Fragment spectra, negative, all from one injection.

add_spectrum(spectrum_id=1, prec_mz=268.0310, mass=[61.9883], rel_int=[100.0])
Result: Tentative formulas, best first: C7H10NO10- (85% of fragment height); C8H14NO5S2- (100% of fragment height). CE 27.5.

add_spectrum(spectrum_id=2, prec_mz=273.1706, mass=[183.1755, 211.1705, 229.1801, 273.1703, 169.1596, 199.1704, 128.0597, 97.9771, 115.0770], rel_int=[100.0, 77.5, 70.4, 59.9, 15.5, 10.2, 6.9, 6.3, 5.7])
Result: A weak lead: FA 14:1;O3, C14H26O5, [M-H]-. Estimated probability 0.75. CE 27.5.
Annotated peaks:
  m/z 115.0770 C6H11O2- (loss of C8H14O3)
  m/z 169.1596 C11H21O- (loss of C3H4O4)
  m/z 183.1755 C12H23O- (loss of C2H2O4)
  m/z 199.1704 C12H23O2- (loss of C2H2O3)
  m/z 211.1705 C13H23O2- (loss of CH2O3)
  m/z 229.1801 C13H25O3- (loss of CO2)
  m/z 273.1703 C14H25O5- (precursor)

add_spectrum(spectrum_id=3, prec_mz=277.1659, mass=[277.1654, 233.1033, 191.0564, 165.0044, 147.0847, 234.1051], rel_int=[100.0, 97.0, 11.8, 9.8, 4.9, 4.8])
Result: Tentative formulas, best first: C13H25O6- (52% of fragment height). If right, neutral C13H26O6, [M-H]-. Assuming C13H25O6-: main product ions: 233.1033 C10H17O6-, 191.0564 C7H11O6-. CE 27.5.

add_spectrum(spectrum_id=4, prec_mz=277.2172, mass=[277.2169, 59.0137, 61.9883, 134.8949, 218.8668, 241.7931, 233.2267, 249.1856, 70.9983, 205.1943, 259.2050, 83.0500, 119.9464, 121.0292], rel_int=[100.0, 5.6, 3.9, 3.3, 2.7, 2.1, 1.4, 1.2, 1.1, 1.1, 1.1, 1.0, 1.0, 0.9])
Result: Ion formula C18H29O2-; adduct and structure open. CE 27.5.

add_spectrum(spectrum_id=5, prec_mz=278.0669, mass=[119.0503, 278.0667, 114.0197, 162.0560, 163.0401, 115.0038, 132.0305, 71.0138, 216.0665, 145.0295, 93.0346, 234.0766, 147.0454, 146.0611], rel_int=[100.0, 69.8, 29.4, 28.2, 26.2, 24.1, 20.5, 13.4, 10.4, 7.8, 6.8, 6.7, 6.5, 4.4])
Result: Tentatively N-Coumaroyl-aspartic acid, O=C(O)CC(NC(=O)C=Cc1ccc(O)cc1)C(=O)O or a related isomer (C13H13NO6, [M-H]-). Estimated probability 0.51. CE 27.5.
Ranked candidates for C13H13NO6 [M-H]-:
  N-Coumaroyl-aspartic acid, O=C(O)CC(NC(=O)C=Cc1ccc(O)cc1)C(=O)O: 0.34
  O=C(O)CC(NC(=O)C=Cc1cccc(O)c1)C(=O)O: 0.12
  not listed: 0.54
Annotated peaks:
  m/z 71.0138 C3H3O2-
  m/z 93.0346 C6H5O- (loss of C7H7NO5)
  m/z 114.0197 C4H4NO3- (loss of C9H8O3)
  m/z 115.0038 C4H3O4- (loss of C9H9NO2)
  m/z 119.0503 C8H7O- (loss of C5H5NO5)
  m/z 132.0305 C4H6NO4- (loss of C9H6O2)
  m/z 145.0295 C9H5O2- (loss of C4H7NO4)
  m/z 146.0611 C9H8NO- (loss of C4H4O5)
  m/z 147.0454 C9H7O2- (loss of C4H5NO4)
  m/z 162.0560 C9H8NO2- (loss of C4H4O4)
  m/z 163.0401 C9H7O3- (loss of C4H5NO3)
  m/z 216.0665 C12H10NO3- (loss of CH2O3)
  m/z 234.0766 C12H12NO4- (loss of CO2)
  m/z 278.0667 C13H12NO6- (precursor)

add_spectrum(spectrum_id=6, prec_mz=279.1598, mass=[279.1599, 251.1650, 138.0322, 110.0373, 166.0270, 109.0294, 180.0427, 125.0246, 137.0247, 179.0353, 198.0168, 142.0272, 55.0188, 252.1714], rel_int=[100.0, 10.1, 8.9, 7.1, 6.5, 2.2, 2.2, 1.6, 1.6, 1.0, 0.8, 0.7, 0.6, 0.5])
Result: [M-H]- of C16H24O4, probably CCCCCCCCCC1=C(O)C(=O)C(C)=C(O)C1=O. Estimated probability 0.81. CE 27.5.
Ranked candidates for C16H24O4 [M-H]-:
  CCCCCCCCCC1=C(O)C(=O)C(C)=C(O)C1=O: 0.81
  not listed: 0.19
Annotated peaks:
  m/z 55.0188 C3H3O-
  m/z 109.0294 C6H5O2- (loss of C10H18O2)
  m/z 110.0373 C6H6O2-•
  m/z 125.0246 C6H5O3- (loss of C10H18O)
  m/z 137.0247 C7H5O3- (loss of C9H18O)
  m/z 138.0322 C7H6O3-•
  m/z 166.0270 C8H6O4-•
  m/z 179.0353 C9H7O4- (loss of C7H16)
  m/z 180.0427 C9H8O4-•
  m/z 251.1650 C15H23O3- (loss of CO)
  m/z 279.1599 C16H23O4- (precursor)

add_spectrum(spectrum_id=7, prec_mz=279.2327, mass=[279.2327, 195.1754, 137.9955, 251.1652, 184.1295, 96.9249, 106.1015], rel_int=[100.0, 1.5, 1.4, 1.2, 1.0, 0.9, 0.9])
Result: C18H31O2-; most likely C18H32O2 as [M-H]-. No structure assigned. CE 27.5.

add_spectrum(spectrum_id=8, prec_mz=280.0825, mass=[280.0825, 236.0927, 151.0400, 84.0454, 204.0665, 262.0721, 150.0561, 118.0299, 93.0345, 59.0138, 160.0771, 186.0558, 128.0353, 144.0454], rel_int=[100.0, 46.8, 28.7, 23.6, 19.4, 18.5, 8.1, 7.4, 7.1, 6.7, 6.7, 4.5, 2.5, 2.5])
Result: [M-H]- of C13H15NO6, probably 2-[(2-methoxybenzoyl)amino]pentanedioic acid, COc1ccccc1C(=O)NC(CCC(=O)O)C(=O)O. Estimated probability 0.82. CE 27.5.
Ranked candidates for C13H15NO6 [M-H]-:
  2-[(2-methoxybenzoyl)amino]pentanedioic acid, COc1ccccc1C(=O)NC(CCC(=O)O)C(=O)O: 0.82
  not listed: 0.18
Annotated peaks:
  m/z 59.0138 C2H3O2- acetate or sugar cross-ring ion
  m/z 84.0454 C4H6NO- (loss of C9H8O5)
  m/z 93.0345 C6H5O- (loss of C7H9NO5)
  m/z 118.0299 C7H4NO- (loss of C6H10O5)
  m/z 128.0353 C5H6NO3- (loss of C8H8O3)
  m/z 144.0454 C9H6NO- (loss of C4H8O5)
  m/z 150.0561 C8H8NO2- (loss of C5H6O4)
  m/z 151.0400 C8H7O3- (loss of C5H7NO3)
  m/z 160.0771 C10H10NO- (loss of C3H4O5)
  m/z 186.0558 C11H8NO2- (loss of C2H6O4)
  m/z 204.0665 C11H10NO3- (loss of C2H4O3)
  m/z 236.0927 C12H14NO4- (loss of CO2)
  m/z 262.0721 C13H12NO5- (loss of H2O)
  m/z 280.0825 C13H14NO6- (precursor)

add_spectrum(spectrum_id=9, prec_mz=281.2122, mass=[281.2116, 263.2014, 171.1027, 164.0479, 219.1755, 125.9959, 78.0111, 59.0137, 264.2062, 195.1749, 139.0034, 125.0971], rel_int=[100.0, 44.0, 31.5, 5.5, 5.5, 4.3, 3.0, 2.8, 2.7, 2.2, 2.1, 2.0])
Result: A weak lead: FA 17:2;O, C17H30O3, [M-H]-. Estimated probability 0.62. CE 27.5.
Annotated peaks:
  m/z 59.0137 C2H3O2-
  m/z 125.0971 C8H13O- (loss of C9H16O2)
  m/z 171.1027 C9H15O3- (loss of C8H14)
  m/z 195.1749 C13H23O- (loss of C4H6O2)
  m/z 219.1755 C15H23O- (loss of C2H6O2)
  m/z 263.2014 C17H27O2- (loss of H2O)
  m/z 281.2116 C17H29O3- (precursor)

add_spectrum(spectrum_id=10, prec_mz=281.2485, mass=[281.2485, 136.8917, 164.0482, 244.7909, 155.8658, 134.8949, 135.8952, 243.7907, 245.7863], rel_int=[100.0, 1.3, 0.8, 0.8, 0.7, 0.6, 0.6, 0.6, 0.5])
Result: Ion formula C18H33O2-; adduct and structure open. CE 27.5.

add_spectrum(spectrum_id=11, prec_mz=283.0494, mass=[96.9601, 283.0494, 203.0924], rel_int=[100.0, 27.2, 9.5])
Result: C9H15O8S-; most likely C9H16O8S as [M-H]-. No structure assigned. Estimated probability 0.85. CE 27.5.
Annotated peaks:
  m/z 96.9601 HO4S- (loss of C9H14O4)
  m/z 203.0924 C9H15O5- (loss of SO3)
  m/z 283.0494 C9H15O8S- (precursor)

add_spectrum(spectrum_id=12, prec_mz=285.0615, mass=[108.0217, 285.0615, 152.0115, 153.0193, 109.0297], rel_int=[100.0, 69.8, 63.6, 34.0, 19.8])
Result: Tentatively O=C(O)c1cc(OC2OCC(O)C(O)C2O)ccc1O or a related isomer (C12H14O8, [M-H]-). Estimated probability 0.53. CE 27.5.
Ranked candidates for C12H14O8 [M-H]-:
  O=C(O)c1cc(OC2OCC(O)C(O)C2O)ccc1O: 0.41
  2,3-dihydroxybenzoic acid, O=C(O)c1cccc(OC2OCC(O)C(O)C2O)c1O: 0.04
  not listed: 0.55
Annotated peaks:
  m/z 108.0217 C6H4O2-•
  m/z 109.0297 C6H5O2- (loss of C6H8O6)
  m/z 152.0115 C7H4O4-•
  m/z 153.0193 C7H5O4- (loss of C5H8O4)
  m/z 285.0615 C12H13O8- (precursor)

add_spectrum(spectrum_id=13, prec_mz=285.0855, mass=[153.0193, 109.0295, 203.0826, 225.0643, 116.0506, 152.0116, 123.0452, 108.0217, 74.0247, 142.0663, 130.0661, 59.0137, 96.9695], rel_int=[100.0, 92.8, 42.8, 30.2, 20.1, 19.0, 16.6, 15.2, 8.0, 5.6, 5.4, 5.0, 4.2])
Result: Mass differences fit C2H4O2 to 225.0643. Fragments with one fitting formula: 142.0663 C10H8N-, 130.0661 C9H8N-, 123.0452 C7H7O2-, 116.0506 C8H6N-, 109.0295 C6H5O2-, 74.0247 C2H4NO2-. CE 27.5.

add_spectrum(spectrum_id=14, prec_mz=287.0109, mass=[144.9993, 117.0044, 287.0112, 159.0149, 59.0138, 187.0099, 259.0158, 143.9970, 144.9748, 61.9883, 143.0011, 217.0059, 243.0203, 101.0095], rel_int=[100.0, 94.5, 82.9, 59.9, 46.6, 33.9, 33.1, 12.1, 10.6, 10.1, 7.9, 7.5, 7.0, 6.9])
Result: Mass differences fit CO to 259.0158. Fragments with one fitting formula: 59.0138 C2H3O2-. CE 27.5.

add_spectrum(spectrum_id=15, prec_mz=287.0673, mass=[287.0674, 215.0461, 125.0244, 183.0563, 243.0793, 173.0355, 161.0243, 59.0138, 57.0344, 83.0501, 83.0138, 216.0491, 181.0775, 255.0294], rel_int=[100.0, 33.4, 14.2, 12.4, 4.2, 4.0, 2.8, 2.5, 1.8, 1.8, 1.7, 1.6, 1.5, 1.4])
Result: Ion formula probably C14H11N2O5-. Estimated probability 0.77. CE 27.5.
Annotated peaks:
  m/z 57.0344 C3H5O-
  m/z 59.0138 C2H3O2-
  m/z 83.0138 C4H3O2-
  m/z 125.0244 C6H5O3- (loss of C8H6N2O2)
  m/z 161.0243 C9H5O3- (loss of C5H6N2O2)
  m/z 173.0355 C9H5N2O2- (loss of C5H6O3)
  m/z 181.0775 C12H9N2- (loss of C2H2O5)
  m/z 183.0563 C11H7N2O- (loss of C3H4O4)
  m/z 215.0461 C11H7N2O3- (loss of C3H4O2)
  m/z 287.0674 C14H11N2O5- (precursor)

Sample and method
Species named by the depositors: Ardisia japonica
MS platform: Q Exactive
Title: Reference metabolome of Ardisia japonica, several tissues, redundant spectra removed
